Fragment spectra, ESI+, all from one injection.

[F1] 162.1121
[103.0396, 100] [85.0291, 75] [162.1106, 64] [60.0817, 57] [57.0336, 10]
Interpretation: Precursor loses C3H9N to 103.0396. By mass alone: 103.0396 C4H7O3+, 57.0336 C3H5O+. Eluted at 667 s.

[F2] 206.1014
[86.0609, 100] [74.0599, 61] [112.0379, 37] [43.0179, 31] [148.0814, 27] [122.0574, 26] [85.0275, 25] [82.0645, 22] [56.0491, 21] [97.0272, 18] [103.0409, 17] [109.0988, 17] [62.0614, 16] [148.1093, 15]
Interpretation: Composition C8H16NO5+; not identified further. Eluted at 672 s.

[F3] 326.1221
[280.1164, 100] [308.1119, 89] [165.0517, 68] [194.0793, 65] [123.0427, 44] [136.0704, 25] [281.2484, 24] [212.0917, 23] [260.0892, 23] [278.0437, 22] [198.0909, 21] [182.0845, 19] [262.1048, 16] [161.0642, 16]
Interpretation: Likely formula C15H19NO7 ([M+H]+, ion C15H20NO7+). Eluted at 679 s.
Peak assignments: m/z 198.0909 C13H12NO+; m/z 212.0917 C10H14NO4+; m/z 260.0892 C11H16O7+•; m/z 280.1164 C14H18NO5+ loss of CH2O2; m/z 308.1119 C15H18NO6+ loss of H2O

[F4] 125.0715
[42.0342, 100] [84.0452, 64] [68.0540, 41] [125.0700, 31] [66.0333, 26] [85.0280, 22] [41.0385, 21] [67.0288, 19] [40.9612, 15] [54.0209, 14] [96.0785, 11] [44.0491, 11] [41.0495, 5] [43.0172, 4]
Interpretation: Tentative composition C6H9N2O+. This scan alone may not settle the call. Eluted at 695 s.
Peak assignments: m/z 41.0385 C3H5+ loss of C3H4N2O; m/z 42.0342 C2H4N+ loss of C4H5NO; m/z 43.0172 C2H3O+ loss of C4H6N2; m/z 44.0491 C2H6N+ loss of C4H3NO; m/z 66.0333 C4H4N+ loss of C2H5NO; m/z 67.0288 C3H3N2+ loss of C3H6O; m/z 84.0452 C4H6NO+ loss of C2H3N; m/z 125.0700 precursor

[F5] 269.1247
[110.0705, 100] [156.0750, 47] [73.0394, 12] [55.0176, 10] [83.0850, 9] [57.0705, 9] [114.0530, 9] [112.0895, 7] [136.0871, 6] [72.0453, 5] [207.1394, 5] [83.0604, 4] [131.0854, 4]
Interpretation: [M+H]+ of C11H16N4O4, probably N-Acetyl-L-carnosine, CC(=O)NCCC(=O)NC(Cc1cnc[nH]1)C(=O)O. Eluted at 704 s.
Possible structures for C11H16N4O4 [M+H]+ (probability): 88% N-Acetyl-L-carnosine, CC(=O)NCCC(=O)NC(Cc1cnc[nH]1)C(=O)O; 12% not listed
Peak assignments: m/z 55.0176 C3H3O+; m/z 57.0705 C4H9+; m/z 73.0394 C2H5N2O+; m/z 83.0604 C4H7N2+ (piece *Cc1cnc[nH]1); m/z 83.0850 C6H11+; m/z 110.0705 C5H8N3+ histidine immonium; m/z 136.0871 C7H10N3+

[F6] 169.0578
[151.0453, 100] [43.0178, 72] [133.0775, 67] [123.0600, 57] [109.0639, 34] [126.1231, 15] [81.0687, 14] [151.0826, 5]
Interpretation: Tentative composition C5H10N2NaO3+. Another ion of the same compound would help confirm this. Eluted at 721 s.

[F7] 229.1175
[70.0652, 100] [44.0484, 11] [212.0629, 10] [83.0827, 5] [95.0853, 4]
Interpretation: Likely formula C10H16N2O4 ([M+H]+, ion C10H17N2O4+). Eluted at 728 s.
Peak assignments: m/z 70.0652 C4H8N+; m/z 95.0853 C7H11+

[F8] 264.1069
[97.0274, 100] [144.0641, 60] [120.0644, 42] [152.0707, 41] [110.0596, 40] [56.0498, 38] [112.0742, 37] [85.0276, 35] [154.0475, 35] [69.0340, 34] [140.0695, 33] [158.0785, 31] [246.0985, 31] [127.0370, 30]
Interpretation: Tentative composition C10H18NO7+. Eluted at 746 s.
Peak assignments: m/z 56.0498 C3H6N+; m/z 69.0340 C4H5O+; m/z 85.0276 C4H5O2+; m/z 97.0274 C5H5O2+; m/z 110.0596 C6H8NO+; m/z 120.0644 C4H10NO3+; m/z 140.0695 C7H10NO2+; m/z 152.0707 C8H10NO2+

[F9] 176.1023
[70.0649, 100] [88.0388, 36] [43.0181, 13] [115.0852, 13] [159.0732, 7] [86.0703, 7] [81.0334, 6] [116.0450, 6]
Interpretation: Tentatively Citrulline, NC(=O)NCCCC(N)C(=O)O (C6H13N3O3, [M+H]+). Eluted at 755 s.
Possible structures for C6H13N3O3 [M+H]+ (probability): 61% Citrulline, NC(=O)NCCCC(N)C(=O)O; 39% not listed
Peak assignments: m/z 43.0181 C2H3O+; m/z 70.0649 C4H8N+; m/z 81.0334 C5H5O+ loss of CH9N3O2; m/z 86.0703 C3H8N3+ loss of C3H6O3; m/z 88.0388 C3H6NO2+ loss of C3H8N2O; m/z 116.0450 C3H6N3O2+ loss of C3H8O

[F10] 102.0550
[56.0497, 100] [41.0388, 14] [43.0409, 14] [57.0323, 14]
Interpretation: Likely formula C4H7NO2 ([M+H]+, ion C4H8NO2+). Eluted at 757 s.
Possible structures for C4H9NO3 [M+H-H2O]+ (probability): 11% threonine, CC(O)C(N)C(=O)O; 89% not listed
Peak assignments: m/z 41.0388 C3H5+ loss of CH3NO2; m/z 56.0497 C3H6N+ loss of CH2O2

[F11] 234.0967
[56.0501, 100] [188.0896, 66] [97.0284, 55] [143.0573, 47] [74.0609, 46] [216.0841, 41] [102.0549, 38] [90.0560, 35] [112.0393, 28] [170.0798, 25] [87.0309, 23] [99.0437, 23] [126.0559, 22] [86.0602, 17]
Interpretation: Composition C9H16NO6+; not identified further. This scan alone may not settle the call. Eluted at 758 s.
Peak assignments: m/z 56.0501 C3H6N+; m/z 74.0609 C3H8NO+; m/z 86.0602 C4H8NO+; m/z 97.0284 C5H5O2+; m/z 99.0437 C5H7O2+; m/z 102.0549 C4H8NO2+; m/z 112.0393 C5H6NO2+

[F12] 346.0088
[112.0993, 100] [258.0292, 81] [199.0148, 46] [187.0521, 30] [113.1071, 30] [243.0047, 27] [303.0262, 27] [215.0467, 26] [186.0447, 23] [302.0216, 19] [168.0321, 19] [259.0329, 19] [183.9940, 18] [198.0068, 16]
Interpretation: By mass alone: 113.1071 C6H13N2+. Eluted at 774 s.

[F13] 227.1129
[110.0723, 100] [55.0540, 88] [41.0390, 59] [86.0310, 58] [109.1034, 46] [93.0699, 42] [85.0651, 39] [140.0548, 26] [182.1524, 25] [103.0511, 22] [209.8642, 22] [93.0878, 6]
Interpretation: Likely formula C9H14N4O3 ([M+H]+, ion C9H15N4O3+). This scan alone may not settle the call. Eluted at 792 s.
Peak assignments: m/z 41.0390 C3H5+; m/z 55.0540 C4H7+; m/z 85.0651 C5H9O+; m/z 93.0699 C7H9+

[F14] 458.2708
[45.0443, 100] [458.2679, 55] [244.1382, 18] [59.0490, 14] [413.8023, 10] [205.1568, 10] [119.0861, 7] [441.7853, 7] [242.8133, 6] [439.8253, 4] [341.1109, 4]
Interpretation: By mass alone: 119.0861 C9H11+, 59.0490 C3H7O+. Eluted at 792 s.

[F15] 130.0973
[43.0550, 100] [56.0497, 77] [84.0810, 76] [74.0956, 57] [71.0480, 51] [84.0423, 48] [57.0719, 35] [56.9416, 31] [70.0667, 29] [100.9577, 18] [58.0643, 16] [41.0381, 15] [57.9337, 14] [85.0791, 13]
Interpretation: Tentative composition C5H12N3O+. Possibly formed in the source. Eluted at 809 s.
Peak assignments: m/z 41.0381 C3H5+ loss of C2H7N3O; m/z 43.0550 C3H7+ loss of C2H5N3O; m/z 56.0497 C3H6N+ loss of C2H6N2O; m/z 58.0643 C3H8N+ loss of C2H4N2O; m/z 74.0956 C4H12N+ loss of CN2O

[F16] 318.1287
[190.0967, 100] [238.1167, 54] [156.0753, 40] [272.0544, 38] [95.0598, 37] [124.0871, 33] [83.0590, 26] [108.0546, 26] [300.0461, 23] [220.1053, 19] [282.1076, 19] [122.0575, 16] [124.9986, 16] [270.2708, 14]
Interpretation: Likely formula C12H19N3O7 ([M+H]+, ion C12H20N3O7+). This scan alone may not settle the call. Eluted at 817 s.
Possible structures for C12H19N3O7 [M+H]+ (probability): 14% <small>D</small>-Fructose-<small>L</small>-histidine, O=C(O)C(Cc1cnc[nH]1)NCC(=O)C(O)C(O)C(O)CO; 9% N-(1-Deoxy-1-fructosyl)histidine, O=C(O)C(Cc1c[nH]cn1)NCC1(O)OC(CO)C(O)C1O; 3% O=C(O)C(Cc1cnc[nH]1)NCC1(O)OCC(O)C(O)C1O; 74% not listed
Peak assignments: m/z 95.0598 C5H7N2+; m/z 108.0546 C5H6N3+; m/z 124.0871 C6H10N3+; m/z 124.9986 C4HN2O3+; m/z 190.0967 C10H12N3O+; m/z 282.1076 C12H16N3O5+ loss of 2 H2O

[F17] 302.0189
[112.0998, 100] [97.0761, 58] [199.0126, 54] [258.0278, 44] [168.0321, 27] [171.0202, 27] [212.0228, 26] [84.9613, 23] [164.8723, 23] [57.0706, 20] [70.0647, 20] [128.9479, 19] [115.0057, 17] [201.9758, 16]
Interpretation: By mass alone: 97.0761 C5H9N2+, 70.0647 C4H8N+, 57.0706 C4H9+. Possible markers: 70.0647 (proline immonium). Eluted at 823 s.

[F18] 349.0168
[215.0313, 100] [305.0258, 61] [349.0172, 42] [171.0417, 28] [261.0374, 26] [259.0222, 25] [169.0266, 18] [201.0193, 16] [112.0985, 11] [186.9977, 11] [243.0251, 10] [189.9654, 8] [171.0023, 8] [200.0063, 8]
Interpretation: Precursor loses CO2 to 305.0258. Formula candidates: C9H10N4O9P+ (score 0.08, explains 82%). Eluted at 836 s.

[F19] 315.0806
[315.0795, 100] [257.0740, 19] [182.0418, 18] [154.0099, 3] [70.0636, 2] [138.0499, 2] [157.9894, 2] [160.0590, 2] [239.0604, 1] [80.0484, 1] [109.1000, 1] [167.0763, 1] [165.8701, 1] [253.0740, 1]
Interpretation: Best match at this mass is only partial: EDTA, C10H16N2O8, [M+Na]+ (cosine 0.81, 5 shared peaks). Eluted at 838 s.

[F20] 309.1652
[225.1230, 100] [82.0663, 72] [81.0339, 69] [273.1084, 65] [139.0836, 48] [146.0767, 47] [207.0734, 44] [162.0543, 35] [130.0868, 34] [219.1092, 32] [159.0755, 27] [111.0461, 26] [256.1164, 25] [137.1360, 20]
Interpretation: [M+H]+ of C12H24N2O7, probably fructosyl-lysine, NC(CCCCNCC(=O)C(O)C(O)C(O)CO)C(=O)O. Likely class: Carboxylic acids and derivatives. This scan alone may not settle the call. Eluted at 858 s.
Possible structures for C12H24N2O7 [M+H]+ (probability): 72% fructosyl-lysine, NC(CCCCNCC(=O)C(O)C(O)C(O)CO)C(=O)O; 28% not listed
Peak assignments: m/z 81.0339 C5H5O+; m/z 130.0868 C6H12NO2+ (piece *CCCCC(N)C(=O)O); m/z 159.0755 C6H11N2O3+; m/z 162.0543 C9H8NO2+; m/z 225.1230 C11H17N2O3+ loss of CH8O4; m/z 256.1164 C12H18NO5+ loss of 2 H2O + NH3

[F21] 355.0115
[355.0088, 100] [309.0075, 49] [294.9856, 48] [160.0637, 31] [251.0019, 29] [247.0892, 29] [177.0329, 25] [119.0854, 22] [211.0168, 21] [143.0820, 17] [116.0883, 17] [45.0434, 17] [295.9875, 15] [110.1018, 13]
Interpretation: Precursor loses CH2O2 to 309.0075. By mass alone: 119.0854 C9H11+. Eluted at 874 s.

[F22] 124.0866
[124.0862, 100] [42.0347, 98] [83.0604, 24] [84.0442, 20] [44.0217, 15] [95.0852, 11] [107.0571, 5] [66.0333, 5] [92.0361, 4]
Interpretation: Likely formula C6H9N3 ([M+H]+, ion C6H10N3+). Eluted at 903 s.
Possible structures for C6H9N3 [M+H]+ (probability): 16% 2,4,6-trimethyl-1,3,5-triazine, Cc1nc(C)nc(C)n1; 84% not listed
Peak assignments: m/z 42.0347 C2H4N+ loss of C4H6N2; m/z 66.0333 C4H4N+ loss of C2H6N2; m/z 83.0604 C4H7N2+ loss of C2H3N; m/z 124.0862 precursor

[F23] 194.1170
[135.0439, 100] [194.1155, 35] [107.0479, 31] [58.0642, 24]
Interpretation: [M]+ of C11H16NO2; a weak lead is (4-carboxyphenyl)methyl-trimethylazanium, C[N+](C)(C)Cc1ccc(C(=O)O)cc1 or something close to it. Eluted at 1039 s.
Possible structures for C11H16NO2 [M]+ (probability): 35% (4-carboxyphenyl)methyl-trimethylazanium, C[N+](C)(C)Cc1ccc(C(=O)O)cc1; 6% (3-carboxyphenyl)methyl-trimethylazanium, C[N+](C)(C)Cc1cccc(C(=O)O)c1; 59% not listed
Peak assignments: m/z 58.0642 C3H8N+; m/z 135.0439 C8H7O2+ loss of C3H9N; m/z 194.1155 precursor

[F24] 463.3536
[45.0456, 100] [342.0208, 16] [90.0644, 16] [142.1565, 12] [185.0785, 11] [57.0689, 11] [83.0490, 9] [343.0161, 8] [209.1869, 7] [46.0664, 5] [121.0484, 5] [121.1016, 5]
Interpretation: By mass alone: 121.1016 C9H13+, 57.0689 C4H9+. Formula candidates: C27H47N2O4+ (score 0.12, explains 45%). Eluted at 1131 s.

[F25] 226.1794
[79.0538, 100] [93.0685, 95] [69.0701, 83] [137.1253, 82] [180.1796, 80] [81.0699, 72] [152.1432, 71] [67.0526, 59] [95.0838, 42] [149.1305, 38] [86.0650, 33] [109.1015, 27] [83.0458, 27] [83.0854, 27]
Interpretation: Composition C13H24NO2+; not identified further. Eluted at 1198 s.

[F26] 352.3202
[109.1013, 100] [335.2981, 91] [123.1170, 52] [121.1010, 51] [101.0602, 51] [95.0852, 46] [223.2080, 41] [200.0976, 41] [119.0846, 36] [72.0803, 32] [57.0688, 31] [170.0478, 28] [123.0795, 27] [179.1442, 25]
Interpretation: Composition C22H42NO2+; not identified further. Eluted at 1223 s.

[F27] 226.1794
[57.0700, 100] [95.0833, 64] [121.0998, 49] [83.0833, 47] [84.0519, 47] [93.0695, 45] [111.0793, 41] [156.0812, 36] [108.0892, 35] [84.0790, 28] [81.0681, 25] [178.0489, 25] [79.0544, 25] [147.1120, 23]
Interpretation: Composition C13H24NO2+; not identified further. Eluted at 1232 s.

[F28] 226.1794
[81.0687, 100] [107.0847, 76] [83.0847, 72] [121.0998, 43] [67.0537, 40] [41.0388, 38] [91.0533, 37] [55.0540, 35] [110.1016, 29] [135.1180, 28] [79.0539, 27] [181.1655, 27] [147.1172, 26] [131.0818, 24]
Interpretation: Tentative composition C13H24NO2+. Eluted at 1304 s.
Peak assignments: m/z 41.0388 C3H5+; m/z 55.0540 C4H7+; m/z 67.0537 C5H7+; m/z 79.0539 C6H7+; m/z 83.0847 C6H11+; m/z 91.0533 C7H7+; m/z 107.0847 C8H11+; m/z 147.1172 C11H15+ loss of C2H9NO2

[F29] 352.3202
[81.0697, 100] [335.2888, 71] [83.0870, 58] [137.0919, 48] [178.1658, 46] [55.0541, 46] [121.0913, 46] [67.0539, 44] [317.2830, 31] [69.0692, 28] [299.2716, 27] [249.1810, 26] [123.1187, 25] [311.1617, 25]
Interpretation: Composition C22H42NO2+; not identified further. Eluted at 1313 s.

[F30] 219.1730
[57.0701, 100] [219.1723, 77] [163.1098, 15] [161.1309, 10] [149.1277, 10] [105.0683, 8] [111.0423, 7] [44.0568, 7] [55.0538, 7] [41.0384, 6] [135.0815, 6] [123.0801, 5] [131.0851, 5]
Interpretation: Precursor loses C4H8 to 163.1098. By mass alone: 131.0851 C10H11+, 57.0701 C4H9+, 55.0538 C4H7+, 41.0384 C3H5+. Formula candidates: C15H23O+ (score 0.19, explains 43%). Eluted at 1316 s.

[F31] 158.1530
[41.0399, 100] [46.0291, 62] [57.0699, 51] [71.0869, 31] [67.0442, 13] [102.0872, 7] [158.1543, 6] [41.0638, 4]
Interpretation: Tentative composition C9H20NO+. This scan alone may not settle the call. Eluted at 1319 s.

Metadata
Sample origin: Homo sapiens
MS platform: 6545 Q-TOF LC/MS
Project: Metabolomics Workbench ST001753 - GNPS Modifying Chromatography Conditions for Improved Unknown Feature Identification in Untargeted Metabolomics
